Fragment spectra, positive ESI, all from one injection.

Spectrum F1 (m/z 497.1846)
105.0333 (2) (C7H5O+); 121.1021 (2) (C9H13+); 129.0537 (13); 159.1187 (2) (C12H15+); 233.0821 (5) (C13H13O4+); 245.0729 (2); 261.1125 (8); 263.0844 (2); 277.0718 (32); 278.0746 (5); 375.1461 (13); 376.1510 (3); 381.0992 (5) (C19H18NaO7+); 494.2918 (2); 494.3295 (2); 495.3003 (5); 495.3829 (2); 497.1845 (100) (C25H30NaO9+ (precursor))
ID: Ion C25H30NaO9+, likely [M+Na]+ of C25H30O9; structure open. This scan alone may not settle the call. Confidence 0.82. It comes off at 342 s.

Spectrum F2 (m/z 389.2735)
133.1022 (18) (C10H13+); 145.1023 (46) (C11H13+); 147.1185 (85) (C11H15+); 159.1185 (26) (C12H15+); 161.1354 (25); 197.1352 (15); 199.1505 (30) (C15H19+); 211.1507 (16) (C16H19+); 213.1672 (33); 215.1814 (19) (C16H23+); 307.2461 (23) (C23H31+); 309.2604 (26) (C23H33+); 325.2568 (100) (C23H33O+); 326.2599 (27); 335.2417 (23); 353.2515 (38) (C24H33O2+); 355.2693 (20); 371.2623 (28) (C24H35O3+)
ID: [M+H]+ of C24H36O4; best candidate, uncertain: 3,12-Diketocholanic acid, CC(CCC(=O)O)C1CCC2C3CCC4CC(=O)CCC4(C)C3CC(=O)C12C. Class: Steroids and steroid derivatives. Confidence 0.68. It comes off at 342 s.
Candidates for C24H36O4 [M+H]+, with the chance of each: 3,12-Diketocholanic acid, CC(CCC(=O)O)C1CCC2C3CCC4CC(=O)CCC4(C)C3CC(=O)C12C, p=0.68; 7,12-Dioxo-5beta-cholan-24-oic acid, CC(CCC(=O)O)C1CCC2C3C(=O)CC4CCCCC4(C)C3CC(=O)C12C, p=0.03; none of these, p=0.29

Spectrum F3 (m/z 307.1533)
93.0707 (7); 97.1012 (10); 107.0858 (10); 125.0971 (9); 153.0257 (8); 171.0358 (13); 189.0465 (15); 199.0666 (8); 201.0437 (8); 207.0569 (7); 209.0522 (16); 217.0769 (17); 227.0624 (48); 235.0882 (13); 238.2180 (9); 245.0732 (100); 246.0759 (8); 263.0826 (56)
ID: Ion formula probably C15H24NaO5+. The call may need more than this one scan. Much of the strong signal is not assigned to this ion. It comes off at 342 s.

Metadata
Source: Homo sapiens
MS platform: impact
Method: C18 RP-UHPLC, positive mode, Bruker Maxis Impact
Material: Urine
Data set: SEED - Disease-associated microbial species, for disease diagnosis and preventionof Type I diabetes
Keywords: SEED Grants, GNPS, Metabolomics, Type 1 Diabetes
